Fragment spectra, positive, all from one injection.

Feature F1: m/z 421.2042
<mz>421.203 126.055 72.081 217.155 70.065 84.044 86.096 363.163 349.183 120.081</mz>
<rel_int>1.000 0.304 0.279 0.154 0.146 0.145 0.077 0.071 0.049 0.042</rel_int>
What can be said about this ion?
Fragments with one fitting formula: 126.055 C6H8NO2+, 120.081 C8H10N+, 86.096 C5H12N+, 84.044 C4H6NO+, 72.081 C4H10N+, 70.065 C4H8N+. Retention 160 s.

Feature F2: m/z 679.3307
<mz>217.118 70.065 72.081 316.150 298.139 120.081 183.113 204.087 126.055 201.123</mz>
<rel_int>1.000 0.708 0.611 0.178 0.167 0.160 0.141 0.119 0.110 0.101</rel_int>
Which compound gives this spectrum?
Fragments with one fitting formula: 126.055 C6H8NO2+, 120.081 C8H10N+, 72.081 C4H10N+, 70.065 C4H8N+. Retention 160 s.

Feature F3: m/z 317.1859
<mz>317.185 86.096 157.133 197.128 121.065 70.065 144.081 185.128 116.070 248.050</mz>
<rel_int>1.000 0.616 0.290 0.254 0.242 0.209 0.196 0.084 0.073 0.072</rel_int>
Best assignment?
Fragments with one fitting formula: 144.081 C10H10N+, 121.065 C8H9O+, 116.070 C5H10NO2+, 86.096 C5H12N+, 70.065 C4H8N+. Ranked ion formulas (unconfirmed): C18H25N2O3+ (score 0.47, explains 86%). Retention 160 s.

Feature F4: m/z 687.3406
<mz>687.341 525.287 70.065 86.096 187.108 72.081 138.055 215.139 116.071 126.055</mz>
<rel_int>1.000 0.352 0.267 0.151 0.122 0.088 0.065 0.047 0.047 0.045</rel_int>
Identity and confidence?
Neutral losses: C6H10O5 to 525.287. Fragments with one fitting formula: 138.055 C7H8NO2+, 126.055 C6H8NO2+, 116.071 C5H10NO2+, 86.096 C5H12N+, 72.081 C4H10N+, 70.065 C4H8N+. Retention 161 s.

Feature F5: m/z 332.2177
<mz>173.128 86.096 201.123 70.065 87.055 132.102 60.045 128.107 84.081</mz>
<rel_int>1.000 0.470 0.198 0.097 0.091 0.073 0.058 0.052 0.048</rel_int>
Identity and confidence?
Tentatively Ser-Ile-Leu, CCC(C)C(NC(=O)C(N)CO)C(=O)NC(CC(C)C)C(=O)O or a related isomer (C15H29N3O5, [M+H]+). Likely class: Carboxylic acids and derivatives. Retention 162 s.
Possible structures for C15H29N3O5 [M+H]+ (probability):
- Ser-Ile-Ile, CCC(C)C(NC(=O)C(NC(=O)C(N)CO)C(C)CC)C(=O)O, p=0.16
- Ser-Ile-Leu, CCC(C)C(NC(=O)C(N)CO)C(=O)NC(CC(C)C)C(=O)O, p=0.10
- Ser-Leu-Leu, CC(C)CC(NC(=O)C(CC(C)C)NC(=O)C(N)CO)C(=O)O, p=0.04
- Ser-Leu-Ile, CCC(C)C(NC(=O)C(CC(C)C)NC(=O)C(N)CO)C(=O)O, p=0.04
- none of these, p=0.66
Peaks:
- 201.123 C9H17N2O3+
- 173.128 C8H17N2O2+
- 132.102 C6H14NO2+
- 128.107 C7H14NO+
- 87.055 C3H7N2O+
- 86.096 C5H12N+
- 84.081 C5H10N+
- 70.065 C4H8N+
- 60.045 C2H6NO+

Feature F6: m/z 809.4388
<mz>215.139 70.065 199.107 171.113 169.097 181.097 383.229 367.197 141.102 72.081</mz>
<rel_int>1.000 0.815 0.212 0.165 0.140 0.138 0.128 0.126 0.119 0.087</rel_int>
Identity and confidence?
Fragments with one fitting formula: 171.113 C8H15N2O2+, 169.097 C8H13N2O2+, 141.102 C7H13N2O+, 72.081 C4H10N+, 70.065 C4H8N+. Retention 163 s.

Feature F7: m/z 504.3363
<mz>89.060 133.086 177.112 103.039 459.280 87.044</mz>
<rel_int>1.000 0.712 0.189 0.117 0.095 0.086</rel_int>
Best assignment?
[M+NH4]+ of C22H46O11; best candidate, uncertain: CCOCCOCCOCCOCCOCCOCCOCCOCCOCCOCCO. Likely class: Organooxygen compounds. Retention 164 s.
Possible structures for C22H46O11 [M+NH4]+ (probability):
- CCOCCOCCOCCOCCOCCOCCOCCOCCOCCOCCO, p=0.64
- OCCOCCOCCOCCOCCCCOCCOCCOCCOCCOCCO, p=0.03
- none of these, p=0.33
Peaks:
- 459.280 C20H43O11+ loss of C2H7N
- 177.112 C8H17O4+
- 133.086 C6H13O3+
- 103.039 C4H7O3+
- 89.060 C4H9O2+
- 87.044 C4H7O2+

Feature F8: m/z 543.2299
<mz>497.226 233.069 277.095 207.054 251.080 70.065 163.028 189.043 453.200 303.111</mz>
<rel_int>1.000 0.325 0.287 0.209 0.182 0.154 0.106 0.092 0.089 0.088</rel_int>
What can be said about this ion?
Ion formula probably C26H36N2NaO9+. Another ion of the same compound would help confirm this. Retention 164 s.
Peaks:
- 497.226 C25H34N2NaO7+ loss of CH2O2
- 303.111 C17H16N2NaO2+
- 277.095 C15H14N2NaO2+
- 251.080 C13H12N2NaO2+
- 233.069 C13H10N2NaO+
- 189.043 C11H6N2Na+
- 70.065 C4H8N+

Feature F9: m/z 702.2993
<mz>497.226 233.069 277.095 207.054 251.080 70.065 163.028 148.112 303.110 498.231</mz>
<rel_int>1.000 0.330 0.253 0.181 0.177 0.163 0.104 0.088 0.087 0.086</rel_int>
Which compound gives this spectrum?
Fragments with one fitting formula: 148.112 C10H14N+, 70.065 C4H8N+. Retention 164 s.

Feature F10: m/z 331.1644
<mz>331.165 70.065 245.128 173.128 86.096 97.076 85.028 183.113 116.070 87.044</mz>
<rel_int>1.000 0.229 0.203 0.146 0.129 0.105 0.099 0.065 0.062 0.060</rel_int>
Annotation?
C18H23N2O4+; most likely C18H22N2O4 as [M+H]+. No structure assigned. This scan alone may not settle the call. Retention 165 s.
Peaks:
- 331.165 C18H23N2O4+ (precursor)
- 245.128 C14H17N2O2+ loss of C4H6O2
- 183.113 C9H15N2O2+
- 173.128 C8H17N2O2+
- 116.070 C5H10NO2+
- 97.076 C5H9N2+
- 87.044 C4H7O2+
- 86.096 C5H12N+
- 85.028 C4H5O2+
- 70.065 C4H8N+

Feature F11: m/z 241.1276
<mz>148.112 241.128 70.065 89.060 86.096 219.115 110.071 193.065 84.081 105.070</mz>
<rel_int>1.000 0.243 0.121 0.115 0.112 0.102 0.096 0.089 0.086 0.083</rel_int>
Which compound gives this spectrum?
Fragments with one fitting formula: 110.071 C5H8N3+, 105.070 C8H9+, 89.060 C4H9O2+, 86.096 C5H12N+, 84.081 C5H10N+, 70.065 C4H8N+. Retention 165 s.

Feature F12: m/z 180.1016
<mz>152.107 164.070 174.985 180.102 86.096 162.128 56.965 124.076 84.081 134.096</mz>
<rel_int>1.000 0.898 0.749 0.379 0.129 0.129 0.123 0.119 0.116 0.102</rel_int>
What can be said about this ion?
C10H14NO2+; most likely C10H13NO2 as [M+H]+. No structure assigned. Retention 166 s.
Possible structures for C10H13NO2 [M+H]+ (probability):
- fusaric acid, CCCCc1ccc(C(=O)O)nc1, p=0.14
- none of these, p=0.86
Peaks:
- 180.102 C10H14NO2+ (precursor)
- 164.070 C9H10NO2+ loss of CH4
- 152.107 C9H14NO+ loss of CO
- 134.096 C9H12N+ loss of CH2O2
- 124.076 C7H10NO+ loss of C3H4O
- 84.081 C5H10N+ loss of C5H4O2

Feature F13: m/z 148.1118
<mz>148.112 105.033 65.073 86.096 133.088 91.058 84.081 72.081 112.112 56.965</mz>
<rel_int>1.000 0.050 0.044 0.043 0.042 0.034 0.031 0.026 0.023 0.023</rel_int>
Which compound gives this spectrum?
Ion formula probably C10H14N+. Retention 166 s.

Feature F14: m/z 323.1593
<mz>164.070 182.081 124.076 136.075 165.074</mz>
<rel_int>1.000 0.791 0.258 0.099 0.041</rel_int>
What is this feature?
Ion formula probably C16H23N2O5+. Retention 166 s.
Peaks:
- 182.081 C9H12NO3+
- 164.070 C9H10NO2+
- 136.075 C8H10NO+
- 124.076 C7H10NO+

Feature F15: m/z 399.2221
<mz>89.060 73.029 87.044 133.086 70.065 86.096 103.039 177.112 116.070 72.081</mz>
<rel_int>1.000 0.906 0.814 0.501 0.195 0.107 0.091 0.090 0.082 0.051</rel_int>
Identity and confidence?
Fragments with one fitting formula: 133.086 C6H13O3+, 116.070 C5H10NO2+, 103.039 C4H7O3+, 89.060 C4H9O2+, 87.044 C4H7O2+, 86.096 C5H12N+, 73.029 C3H5O2+, 72.081 C4H10N+, 70.065 C4H8N+. Retention 167 s.

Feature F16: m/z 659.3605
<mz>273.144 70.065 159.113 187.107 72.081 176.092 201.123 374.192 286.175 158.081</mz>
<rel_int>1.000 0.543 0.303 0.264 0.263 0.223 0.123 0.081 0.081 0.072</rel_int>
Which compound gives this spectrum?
Ion formula probably C29H51N6O11+. The call may need more than this one scan. Retention 167 s.
Peaks:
- 374.192 C16H28N3O7+
- 286.175 C13H24N3O4+
- 273.144 C12H21N2O5+
- 201.123 C9H17N2O3+
- 187.107 C8H15N2O3+
- 176.092 C7H14NO4+
- 159.113 C7H15N2O2+
- 158.081 C7H12NO3+
- 72.081 C4H10N+
- 70.065 C4H8N+

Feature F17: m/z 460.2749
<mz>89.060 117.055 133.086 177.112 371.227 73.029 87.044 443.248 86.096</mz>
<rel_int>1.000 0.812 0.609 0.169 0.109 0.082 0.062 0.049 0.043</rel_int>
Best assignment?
Likely COC(=O)COCCOCCOCCOCCOCCOCCOCCOCCO (C19H38O11, [M+NH4]+). Likely class: Carboxylic acids and derivatives. Retention 167 s.
Possible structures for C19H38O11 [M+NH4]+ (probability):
- COC(=O)COCCOCCOCCOCCOCCOCCOCCOCCO, p=0.72
- O=C(O)CCOCCOCCOCCOCCOCCOCCOCCOCCO, p=0.05
- none of these, p=0.23
Peaks:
- 443.248 C19H39O11+ loss of NH3
- 371.227 C16H35O9+ loss of C3H7NO2
- 177.112 C8H17O4+ (*CCOCCOCCOCCO)
- 133.086 C6H13O3+ (*CCOCCOCCO)
- 117.055 C5H9O3+
- 89.060 C4H9O2+ (*CCOCCO)
- 87.044 C4H7O2+
- 73.029 C3H5O2+

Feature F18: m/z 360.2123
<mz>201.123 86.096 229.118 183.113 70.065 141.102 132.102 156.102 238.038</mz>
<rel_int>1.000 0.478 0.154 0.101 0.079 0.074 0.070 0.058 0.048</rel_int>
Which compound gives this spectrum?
Tentatively Asp-Leu-Ile, CCC(C)C(NC(=O)C(CC(C)C)NC(=O)C(N)CC(=O)O)C(=O)O or a related isomer (C16H29N3O6, [M+H]+). Likely class: Polypeptides. Retention 167 s.
Possible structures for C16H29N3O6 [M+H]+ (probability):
- Asp-Ile-Ile, CCC(C)C(NC(=O)C(NC(=O)C(N)CC(=O)O)C(C)CC)C(=O)O, p=0.11
- Asp-Leu-Ile, CCC(C)C(NC(=O)C(CC(C)C)NC(=O)C(N)CC(=O)O)C(=O)O, p=0.08
- Asp-Leu-Leu, CC(C)CC(NC(=O)C(CC(C)C)NC(=O)C(N)CC(=O)O)C(=O)O, p=0.07
- Asp-Ile-Leu, CCC(C)C(NC(=O)C(N)CC(=O)O)C(=O)NC(CC(C)C)C(=O)O, p=0.07
- none of these, p=0.67
Peaks:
- 229.118 C10H17N2O4+
- 201.123 C9H17N2O3+
- 183.113 C9H15N2O2+
- 156.102 C8H14NO2+
- 141.102 C7H13N2O+
- 132.102 C6H14NO2+
- 86.096 C5H12N+
- 70.065 C4H8N+

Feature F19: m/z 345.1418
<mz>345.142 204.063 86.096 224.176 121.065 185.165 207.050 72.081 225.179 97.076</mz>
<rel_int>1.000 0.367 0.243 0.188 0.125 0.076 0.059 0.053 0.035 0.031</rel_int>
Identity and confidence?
Fragments with one fitting formula: 121.065 C8H9O+, 97.076 C5H9N2+, 86.096 C5H12N+, 72.081 C4H10N+. Retention 168 s.

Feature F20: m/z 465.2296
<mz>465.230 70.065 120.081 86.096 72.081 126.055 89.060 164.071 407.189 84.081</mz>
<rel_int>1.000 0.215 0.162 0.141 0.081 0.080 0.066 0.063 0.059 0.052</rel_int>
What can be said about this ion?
Fragments with one fitting formula: 126.055 C6H8NO2+, 120.081 C8H10N+, 89.060 C4H9O2+, 86.096 C5H12N+, 84.081 C5H10N+, 72.081 C4H10N+, 70.065 C4H8N+. Retention 169 s.

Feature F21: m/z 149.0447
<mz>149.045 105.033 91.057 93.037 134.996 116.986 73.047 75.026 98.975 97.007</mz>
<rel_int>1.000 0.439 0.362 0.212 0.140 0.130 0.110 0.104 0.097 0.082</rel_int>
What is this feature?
Unknown. Retention 169 s.

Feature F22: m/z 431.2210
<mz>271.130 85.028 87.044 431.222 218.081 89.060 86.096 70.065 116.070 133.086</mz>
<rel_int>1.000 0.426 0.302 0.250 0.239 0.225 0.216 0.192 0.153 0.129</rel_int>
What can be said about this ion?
Fragments with one fitting formula: 133.086 C6H13O3+, 116.070 C5H10NO2+, 89.060 C4H9O2+, 87.044 C4H7O2+, 86.096 C5H12N+, 85.028 C4H5O2+, 70.065 C4H8N+. Ranked ion formulas (unconfirmed): C20H35N2O6S+ (score 0.27, explains 96%). Retention 170 s.

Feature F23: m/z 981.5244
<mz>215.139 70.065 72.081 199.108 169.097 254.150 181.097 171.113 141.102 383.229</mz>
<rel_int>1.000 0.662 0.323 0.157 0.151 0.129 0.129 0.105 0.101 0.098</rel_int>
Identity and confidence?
Ion formula probably C44H73N10O15+. Retention 170 s.
Peaks:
- 254.150 C12H20N3O3+
- 215.139 C10H19N2O3+
- 199.108 C9H15N2O3+
- 181.097 C9H13N2O2+
- 171.113 C8H15N2O2+
- 169.097 C8H13N2O2+
- 141.102 C7H13N2O+
- 72.081 C4H10N+
- 70.065 C4H8N+

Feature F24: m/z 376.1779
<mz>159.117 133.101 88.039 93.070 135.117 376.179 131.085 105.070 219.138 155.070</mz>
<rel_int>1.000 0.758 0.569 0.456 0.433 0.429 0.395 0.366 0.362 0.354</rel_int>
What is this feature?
Ion formula probably C17H30NO6S+. Retention 170 s.
Peaks:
- 376.179 C17H30NO6S+ (precursor)
- 219.138 C14H19O2+
- 159.117 C12H15+
- 155.070 C8H11O3+
- 135.117 C10H15+
- 133.101 C10H13+
- 131.085 C10H11+
- 105.070 C8H9+
- 93.070 C7H9+
- 88.039 C3H6NO2+

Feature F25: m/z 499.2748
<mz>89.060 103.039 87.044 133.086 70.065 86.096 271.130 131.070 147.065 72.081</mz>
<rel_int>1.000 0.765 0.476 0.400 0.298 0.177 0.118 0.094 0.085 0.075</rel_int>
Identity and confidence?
Fragments with one fitting formula: 133.086 C6H13O3+, 131.070 C6H11O3+, 103.039 C4H7O3+, 89.060 C4H9O2+, 87.044 C4H7O2+, 86.096 C5H12N+, 72.081 C4H10N+, 70.065 C4H8N+. Ranked ion formulas (unconfirmed): C23H39N4O8+ (score 0.09, explains 97%). Retention 170 s.

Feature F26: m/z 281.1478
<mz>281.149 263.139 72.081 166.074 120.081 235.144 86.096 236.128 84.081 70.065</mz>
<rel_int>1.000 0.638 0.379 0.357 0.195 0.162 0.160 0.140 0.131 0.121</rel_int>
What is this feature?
Neutral losses: H2O to 263.139. Fragments with one fitting formula: 120.081 C8H10N+, 86.096 C5H12N+, 84.081 C5H10N+, 72.081 C4H10N+, 70.065 C4H8N+. Retention 171 s.

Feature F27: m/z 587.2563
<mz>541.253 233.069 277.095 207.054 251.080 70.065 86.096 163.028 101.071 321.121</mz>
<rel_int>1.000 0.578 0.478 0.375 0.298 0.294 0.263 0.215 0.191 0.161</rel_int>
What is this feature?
Neutral losses: CH2O2 to 541.253. Fragments with one fitting formula: 101.071 C4H9N2O+, 86.096 C5H12N+, 70.065 C4H8N+. Retention 171 s.

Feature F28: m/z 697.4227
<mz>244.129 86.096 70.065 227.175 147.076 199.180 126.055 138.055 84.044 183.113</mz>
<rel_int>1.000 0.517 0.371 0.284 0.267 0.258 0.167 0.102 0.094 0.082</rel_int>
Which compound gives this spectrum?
Fragments with one fitting formula: 147.076 C5H11N2O3+, 138.055 C7H8NO2+, 126.055 C6H8NO2+, 86.096 C5H12N+, 84.044 C4H6NO+, 70.065 C4H8N+. Retention 172 s.

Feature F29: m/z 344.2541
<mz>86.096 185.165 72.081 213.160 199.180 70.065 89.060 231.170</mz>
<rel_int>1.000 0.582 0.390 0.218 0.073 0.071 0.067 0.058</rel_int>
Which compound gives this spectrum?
Tentatively Val-Leu-Ile, CCC(C)C(NC(=O)C(CC(C)C)NC(=O)C(N)C(C)C)C(=O)O or a related isomer (C17H33N3O4, [M+H]+). Likely class: Polypeptides. Retention 173 s.
Possible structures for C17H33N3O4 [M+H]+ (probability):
- Val-Ile-Ile, CCC(C)C(NC(=O)C(NC(=O)C(N)C(C)C)C(C)CC)C(=O)O, p=0.06
- Val-Ile-Leu, CCC(C)C(NC(=O)C(N)C(C)C)C(=O)NC(CC(C)C)C(=O)O, p=0.04
- Val-Leu-Ile, CCC(C)C(NC(=O)C(CC(C)C)NC(=O)C(N)C(C)C)C(=O)O, p=0.03
- none of these, p=0.87
Peaks:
- 231.170 C11H23N2O3+
- 213.160 C11H21N2O2+
- 199.180 C11H23N2O+
- 185.165 C10H21N2O+
- 86.096 C5H12N+
- 72.081 C4H10N+
- 70.065 C4H8N+

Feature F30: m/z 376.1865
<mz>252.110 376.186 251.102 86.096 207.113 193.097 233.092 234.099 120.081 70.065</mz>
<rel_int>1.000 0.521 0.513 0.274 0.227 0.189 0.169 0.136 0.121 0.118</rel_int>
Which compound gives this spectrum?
C19H26N3O5+; most likely C19H25N3O5 as [M+H]+. No structure assigned. This scan alone may not settle the call. Retention 174 s.
Peaks:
- 376.186 C19H26N3O5+ (precursor)
- 252.110 C12H16N2O4+•
- 251.102 C12H15N2O4+
- 234.099 C12H14N2O3+•
- 233.092 C12H13N2O3+
- 207.113 C11H15N2O2+
- 193.097 C10H13N2O2+
- 120.081 C8H10N+
- 86.096 C5H12N+
- 70.065 C4H8N+

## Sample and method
Species: Homo sapiens
MS platform: Q Exactive
Study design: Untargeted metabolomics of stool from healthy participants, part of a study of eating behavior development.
Extract: ethanol-water (9:1)
Material: stool
Clinical group: healthy
Method: C18 RP-UHPLC, Q Exactive, positive mode
Dataset: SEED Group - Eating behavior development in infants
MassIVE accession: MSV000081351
